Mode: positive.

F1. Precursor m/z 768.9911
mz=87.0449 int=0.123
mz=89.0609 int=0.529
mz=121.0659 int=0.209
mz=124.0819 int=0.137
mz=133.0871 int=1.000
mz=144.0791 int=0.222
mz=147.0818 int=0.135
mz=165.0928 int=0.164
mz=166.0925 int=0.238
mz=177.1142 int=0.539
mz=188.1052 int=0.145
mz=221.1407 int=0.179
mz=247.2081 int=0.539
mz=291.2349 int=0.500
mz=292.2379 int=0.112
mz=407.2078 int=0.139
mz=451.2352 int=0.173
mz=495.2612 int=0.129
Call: Small ions: 89.0609 C4H9O2+, 87.0449 C4H7O2+. Retention time: 6.9 min.

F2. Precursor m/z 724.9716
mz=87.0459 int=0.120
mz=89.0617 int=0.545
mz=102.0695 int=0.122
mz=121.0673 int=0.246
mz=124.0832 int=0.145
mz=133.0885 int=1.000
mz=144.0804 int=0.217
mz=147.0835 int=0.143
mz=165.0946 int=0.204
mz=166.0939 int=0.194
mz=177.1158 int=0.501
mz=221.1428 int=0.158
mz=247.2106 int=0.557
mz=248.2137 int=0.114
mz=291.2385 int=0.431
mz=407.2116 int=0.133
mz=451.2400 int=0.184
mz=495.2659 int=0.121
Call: Small ions: 89.0617 C4H9O2+, 87.0459 C4H7O2+. Retention time: 7.0 min.

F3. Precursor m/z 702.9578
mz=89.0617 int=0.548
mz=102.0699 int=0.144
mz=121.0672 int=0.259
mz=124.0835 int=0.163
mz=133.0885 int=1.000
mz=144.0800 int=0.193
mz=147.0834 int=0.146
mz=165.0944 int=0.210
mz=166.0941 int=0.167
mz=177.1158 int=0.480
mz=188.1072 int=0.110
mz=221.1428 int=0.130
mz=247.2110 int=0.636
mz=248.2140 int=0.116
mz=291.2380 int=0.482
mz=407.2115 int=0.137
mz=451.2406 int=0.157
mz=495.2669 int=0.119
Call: Small ions: 89.0617 C4H9O2+. Retention time: 7.0 min.

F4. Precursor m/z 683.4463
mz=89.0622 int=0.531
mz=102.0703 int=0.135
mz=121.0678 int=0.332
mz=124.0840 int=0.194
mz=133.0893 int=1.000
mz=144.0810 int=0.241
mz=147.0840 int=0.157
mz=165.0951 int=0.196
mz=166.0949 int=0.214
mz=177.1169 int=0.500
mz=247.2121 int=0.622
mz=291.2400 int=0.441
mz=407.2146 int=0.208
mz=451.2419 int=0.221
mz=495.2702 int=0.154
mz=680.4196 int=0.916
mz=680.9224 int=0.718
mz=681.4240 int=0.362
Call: Tentative composition C35H64NaO11+. This scan alone may not settle the call. Retention time: 7.0 min.

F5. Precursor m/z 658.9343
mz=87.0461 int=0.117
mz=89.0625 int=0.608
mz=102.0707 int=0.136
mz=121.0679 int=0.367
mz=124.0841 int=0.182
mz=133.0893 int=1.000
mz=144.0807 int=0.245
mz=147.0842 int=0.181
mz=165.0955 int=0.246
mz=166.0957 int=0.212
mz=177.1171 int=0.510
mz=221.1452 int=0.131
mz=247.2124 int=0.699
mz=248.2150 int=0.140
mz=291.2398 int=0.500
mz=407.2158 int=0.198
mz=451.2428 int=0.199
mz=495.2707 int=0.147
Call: Small ions: 87.0461 C4H7O2+. Retention time: 7.0 min.

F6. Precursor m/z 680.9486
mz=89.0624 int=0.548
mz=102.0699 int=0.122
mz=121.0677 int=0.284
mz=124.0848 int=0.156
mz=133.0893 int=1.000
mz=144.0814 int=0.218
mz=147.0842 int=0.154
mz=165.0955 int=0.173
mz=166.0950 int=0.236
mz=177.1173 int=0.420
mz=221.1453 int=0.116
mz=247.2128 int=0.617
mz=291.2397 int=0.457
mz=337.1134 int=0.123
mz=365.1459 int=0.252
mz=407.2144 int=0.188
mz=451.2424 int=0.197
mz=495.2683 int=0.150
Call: Unknown. Retention time: 7.0 min.

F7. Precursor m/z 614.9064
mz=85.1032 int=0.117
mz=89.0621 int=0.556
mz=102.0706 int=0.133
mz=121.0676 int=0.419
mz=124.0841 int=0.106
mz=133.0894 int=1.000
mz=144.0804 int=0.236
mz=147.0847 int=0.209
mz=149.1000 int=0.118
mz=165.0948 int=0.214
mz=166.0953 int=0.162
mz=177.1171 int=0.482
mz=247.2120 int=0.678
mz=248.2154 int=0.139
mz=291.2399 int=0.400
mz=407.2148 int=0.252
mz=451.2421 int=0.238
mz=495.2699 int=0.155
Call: Small ions: 89.0621 C4H9O2+, 85.1032 C6H13+. Retention time: 7.0 min.

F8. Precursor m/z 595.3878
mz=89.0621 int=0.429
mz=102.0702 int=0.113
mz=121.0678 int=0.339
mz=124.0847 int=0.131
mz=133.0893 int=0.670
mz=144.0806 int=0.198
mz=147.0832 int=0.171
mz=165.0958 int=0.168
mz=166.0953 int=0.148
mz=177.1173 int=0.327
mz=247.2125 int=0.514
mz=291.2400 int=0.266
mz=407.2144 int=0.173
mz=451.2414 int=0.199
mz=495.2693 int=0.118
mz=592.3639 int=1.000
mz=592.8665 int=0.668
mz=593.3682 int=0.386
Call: Tentative composition C31H56NaO9+. This scan alone may not settle the call. Retention time: 7.0 min.

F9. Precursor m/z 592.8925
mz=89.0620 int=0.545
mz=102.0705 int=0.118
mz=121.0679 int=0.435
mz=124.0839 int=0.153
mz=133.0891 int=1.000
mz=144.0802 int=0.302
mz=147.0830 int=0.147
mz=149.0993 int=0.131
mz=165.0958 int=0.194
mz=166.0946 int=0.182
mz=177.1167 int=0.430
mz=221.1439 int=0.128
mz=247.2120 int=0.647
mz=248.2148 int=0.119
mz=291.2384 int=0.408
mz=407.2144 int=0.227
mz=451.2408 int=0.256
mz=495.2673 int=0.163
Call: Small ions: 89.0620 C4H9O2+. Retention time: 7.0 min.

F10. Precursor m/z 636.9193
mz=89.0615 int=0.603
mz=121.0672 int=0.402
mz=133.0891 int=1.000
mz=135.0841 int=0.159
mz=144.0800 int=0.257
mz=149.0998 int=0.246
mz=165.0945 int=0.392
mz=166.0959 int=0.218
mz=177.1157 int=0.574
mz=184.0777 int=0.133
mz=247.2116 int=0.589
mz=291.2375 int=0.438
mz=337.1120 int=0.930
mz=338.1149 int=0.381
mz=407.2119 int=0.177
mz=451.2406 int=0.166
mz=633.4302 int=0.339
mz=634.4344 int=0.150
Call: Small ions: 89.0615 C4H9O2+. Retention time: 7.1 min.

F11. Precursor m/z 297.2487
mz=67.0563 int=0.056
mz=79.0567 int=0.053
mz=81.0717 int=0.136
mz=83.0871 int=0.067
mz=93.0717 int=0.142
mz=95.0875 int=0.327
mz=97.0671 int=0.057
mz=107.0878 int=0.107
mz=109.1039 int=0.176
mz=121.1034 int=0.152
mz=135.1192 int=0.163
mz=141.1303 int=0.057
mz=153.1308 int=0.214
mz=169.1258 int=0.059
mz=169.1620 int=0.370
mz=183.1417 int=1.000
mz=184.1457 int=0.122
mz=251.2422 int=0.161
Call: Neutral losses: CH2O2 to 251.2422. Small ions: 97.0671 C6H9O+, 95.0875 C7H11+, 93.0717 C7H9+, 83.0871 C6H11+, 81.0717 C6H9+, 67.0563 C5H7+. Retention time: 7.1 min.

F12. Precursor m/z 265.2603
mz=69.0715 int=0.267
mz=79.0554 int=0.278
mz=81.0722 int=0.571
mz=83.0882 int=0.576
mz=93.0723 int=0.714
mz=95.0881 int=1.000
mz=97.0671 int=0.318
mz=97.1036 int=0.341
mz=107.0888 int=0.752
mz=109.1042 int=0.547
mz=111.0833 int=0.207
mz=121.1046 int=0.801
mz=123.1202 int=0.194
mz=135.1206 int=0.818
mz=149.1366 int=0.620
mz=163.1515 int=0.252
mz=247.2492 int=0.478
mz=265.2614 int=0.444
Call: Neutral losses: H2O to 247.2492. Retention time: 7.2 min.

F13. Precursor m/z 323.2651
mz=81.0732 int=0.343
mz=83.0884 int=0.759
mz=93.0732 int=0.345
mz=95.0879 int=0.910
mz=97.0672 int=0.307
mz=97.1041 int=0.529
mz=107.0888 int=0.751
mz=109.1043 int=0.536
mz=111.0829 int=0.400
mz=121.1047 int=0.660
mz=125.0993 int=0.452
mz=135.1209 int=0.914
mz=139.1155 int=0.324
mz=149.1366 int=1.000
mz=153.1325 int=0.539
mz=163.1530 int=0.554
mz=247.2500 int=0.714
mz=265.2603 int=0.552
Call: Small ions: 111.0829 C7H11O+, 95.0879 C7H11+. Retention time: 7.2 min.

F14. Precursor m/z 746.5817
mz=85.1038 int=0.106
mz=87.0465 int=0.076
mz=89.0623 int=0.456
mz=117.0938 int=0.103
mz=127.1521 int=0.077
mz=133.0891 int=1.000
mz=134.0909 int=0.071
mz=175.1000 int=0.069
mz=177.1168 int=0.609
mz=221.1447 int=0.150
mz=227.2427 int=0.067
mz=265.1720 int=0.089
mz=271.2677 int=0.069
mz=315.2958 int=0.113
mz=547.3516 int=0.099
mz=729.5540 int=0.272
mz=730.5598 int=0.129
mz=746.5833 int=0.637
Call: Neutral losses: NH3 to 729.5540. Retention time: 7.3 min.

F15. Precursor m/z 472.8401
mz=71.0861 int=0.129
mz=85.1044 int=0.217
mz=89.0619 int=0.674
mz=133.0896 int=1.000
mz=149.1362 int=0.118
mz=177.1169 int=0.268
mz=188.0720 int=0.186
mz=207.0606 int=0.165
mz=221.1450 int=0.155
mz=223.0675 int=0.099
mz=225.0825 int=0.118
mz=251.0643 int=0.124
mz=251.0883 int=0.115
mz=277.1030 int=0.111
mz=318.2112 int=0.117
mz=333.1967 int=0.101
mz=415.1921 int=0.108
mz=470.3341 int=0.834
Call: Small ions: 89.0619 C4H9O2+, 71.0861 C5H11+. Retention time: 7.3 min.

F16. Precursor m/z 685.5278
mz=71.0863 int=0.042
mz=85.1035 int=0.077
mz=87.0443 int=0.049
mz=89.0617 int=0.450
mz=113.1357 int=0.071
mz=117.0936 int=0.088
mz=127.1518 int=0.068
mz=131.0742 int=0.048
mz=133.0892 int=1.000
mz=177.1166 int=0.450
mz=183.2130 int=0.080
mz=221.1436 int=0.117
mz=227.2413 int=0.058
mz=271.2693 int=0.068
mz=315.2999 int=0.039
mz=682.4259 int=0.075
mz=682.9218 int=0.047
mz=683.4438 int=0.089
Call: Small ions: 117.0936 C6H13O2+, 89.0617 C4H9O2+, 85.1035 C6H13+. Retention time: 7.3 min.

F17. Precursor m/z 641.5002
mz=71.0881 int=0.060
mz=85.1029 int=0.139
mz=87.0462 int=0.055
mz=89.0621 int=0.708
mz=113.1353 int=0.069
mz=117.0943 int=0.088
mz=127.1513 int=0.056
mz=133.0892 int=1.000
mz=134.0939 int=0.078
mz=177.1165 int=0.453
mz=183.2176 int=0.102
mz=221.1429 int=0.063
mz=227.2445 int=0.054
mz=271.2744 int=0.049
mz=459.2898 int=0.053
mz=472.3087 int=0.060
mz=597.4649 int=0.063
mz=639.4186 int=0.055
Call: Small ions: 89.0621 C4H9O2+, 87.0462 C4H7O2+, 85.1029 C6H13+. Retention time: 7.3 min.

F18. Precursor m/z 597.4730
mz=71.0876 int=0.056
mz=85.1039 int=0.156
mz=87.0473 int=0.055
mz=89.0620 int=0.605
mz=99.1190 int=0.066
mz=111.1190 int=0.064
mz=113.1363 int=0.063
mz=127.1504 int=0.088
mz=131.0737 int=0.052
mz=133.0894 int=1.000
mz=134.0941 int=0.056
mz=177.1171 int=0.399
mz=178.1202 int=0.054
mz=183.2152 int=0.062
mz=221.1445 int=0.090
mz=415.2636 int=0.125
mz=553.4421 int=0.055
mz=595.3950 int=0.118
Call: Small ions: 127.1504 C9H19+, 111.1190 C8H15+, 99.1190 C7H15+, 89.0620 C4H9O2+, 71.0876 C5H11+. Retention time: 7.3 min.

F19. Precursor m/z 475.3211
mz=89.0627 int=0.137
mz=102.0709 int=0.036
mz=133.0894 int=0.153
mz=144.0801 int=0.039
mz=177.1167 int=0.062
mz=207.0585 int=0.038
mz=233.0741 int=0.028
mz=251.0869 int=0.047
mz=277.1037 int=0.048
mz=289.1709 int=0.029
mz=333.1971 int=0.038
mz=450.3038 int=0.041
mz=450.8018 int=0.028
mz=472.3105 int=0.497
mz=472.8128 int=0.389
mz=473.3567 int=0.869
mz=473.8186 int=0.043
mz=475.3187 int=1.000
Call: Tentative composition C27H43N2O5+. The call may need more than this one scan. Retention time: 7.4 min.

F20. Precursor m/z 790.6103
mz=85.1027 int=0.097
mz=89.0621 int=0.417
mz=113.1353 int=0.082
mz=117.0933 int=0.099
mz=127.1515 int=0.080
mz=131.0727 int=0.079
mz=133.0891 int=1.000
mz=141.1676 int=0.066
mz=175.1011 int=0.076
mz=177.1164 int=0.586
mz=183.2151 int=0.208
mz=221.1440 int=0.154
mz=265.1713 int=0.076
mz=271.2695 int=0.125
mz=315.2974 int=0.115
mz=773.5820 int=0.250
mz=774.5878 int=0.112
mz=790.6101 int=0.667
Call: Neutral losses: NH3 to 773.5820. Small ions: 117.0933 C6H13O2+, 85.1027 C6H13+. Retention time: 7.4 min.

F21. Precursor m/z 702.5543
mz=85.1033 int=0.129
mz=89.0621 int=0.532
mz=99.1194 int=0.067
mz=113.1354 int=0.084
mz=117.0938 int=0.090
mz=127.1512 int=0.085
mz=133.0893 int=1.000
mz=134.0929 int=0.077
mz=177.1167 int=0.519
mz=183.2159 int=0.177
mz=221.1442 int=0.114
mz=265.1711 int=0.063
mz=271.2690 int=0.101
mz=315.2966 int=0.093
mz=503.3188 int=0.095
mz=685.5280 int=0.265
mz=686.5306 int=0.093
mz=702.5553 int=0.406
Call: Neutral losses: NH3 to 685.5280. Small ions: 85.1033 C6H13+. Retention time: 7.4 min.

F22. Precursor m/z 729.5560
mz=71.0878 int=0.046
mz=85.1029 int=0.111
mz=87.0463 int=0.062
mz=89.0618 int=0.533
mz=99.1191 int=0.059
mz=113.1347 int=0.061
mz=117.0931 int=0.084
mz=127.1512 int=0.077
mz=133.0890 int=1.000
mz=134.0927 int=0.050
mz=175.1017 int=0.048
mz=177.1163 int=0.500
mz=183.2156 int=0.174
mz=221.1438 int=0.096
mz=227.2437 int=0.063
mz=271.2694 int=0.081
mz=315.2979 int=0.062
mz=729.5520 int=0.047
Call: Small ions: 117.0931 C6H13O2+, 113.1347 C8H17+, 99.1191 C7H15+, 89.0618 C4H9O2+, 87.0463 C4H7O2+, 85.1029 C6H13+. Retention time: 7.4 min.

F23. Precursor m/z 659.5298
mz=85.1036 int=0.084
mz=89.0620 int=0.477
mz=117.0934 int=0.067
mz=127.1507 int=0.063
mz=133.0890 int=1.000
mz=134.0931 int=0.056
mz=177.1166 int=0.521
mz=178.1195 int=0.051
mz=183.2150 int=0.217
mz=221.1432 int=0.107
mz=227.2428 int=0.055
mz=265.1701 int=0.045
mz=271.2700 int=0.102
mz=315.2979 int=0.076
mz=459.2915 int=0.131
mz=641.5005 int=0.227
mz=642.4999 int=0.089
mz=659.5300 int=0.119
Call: Tentative composition C39H72NaO6+. The call may need more than this one scan. Some main peaks are unassigned, so the spectrum may be mixed. Retention time: 7.6 min.

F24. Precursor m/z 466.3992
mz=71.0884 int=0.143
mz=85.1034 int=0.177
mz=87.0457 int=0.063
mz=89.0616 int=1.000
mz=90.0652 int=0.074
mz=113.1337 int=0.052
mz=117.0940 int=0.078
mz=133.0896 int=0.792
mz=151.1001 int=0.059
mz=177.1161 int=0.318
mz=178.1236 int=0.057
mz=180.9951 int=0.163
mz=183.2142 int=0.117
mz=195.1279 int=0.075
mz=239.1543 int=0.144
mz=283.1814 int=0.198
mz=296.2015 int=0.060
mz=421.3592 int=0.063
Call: Small ions: 113.1337 C8H17+, 89.0616 C4H9O2+, 87.0457 C4H7O2+, 85.1034 C6H13+. Retention time: 7.6 min.

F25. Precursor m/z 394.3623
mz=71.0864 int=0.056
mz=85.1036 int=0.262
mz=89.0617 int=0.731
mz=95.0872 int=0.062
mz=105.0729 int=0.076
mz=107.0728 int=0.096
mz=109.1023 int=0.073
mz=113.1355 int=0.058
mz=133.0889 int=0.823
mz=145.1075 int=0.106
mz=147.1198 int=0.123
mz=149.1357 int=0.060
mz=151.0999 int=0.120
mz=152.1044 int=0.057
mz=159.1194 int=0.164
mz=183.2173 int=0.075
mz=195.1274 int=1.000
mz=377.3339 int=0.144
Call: Neutral losses: NH3 to 377.3339. Small ions: 109.1023 C8H13+, 95.0872 C7H11+, 89.0617 C4H9O2+, 71.0864 C5H11+. Retention time: 7.6 min.

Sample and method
Organism: Homo sapiens
Mass spectrometer: maXis
Preparation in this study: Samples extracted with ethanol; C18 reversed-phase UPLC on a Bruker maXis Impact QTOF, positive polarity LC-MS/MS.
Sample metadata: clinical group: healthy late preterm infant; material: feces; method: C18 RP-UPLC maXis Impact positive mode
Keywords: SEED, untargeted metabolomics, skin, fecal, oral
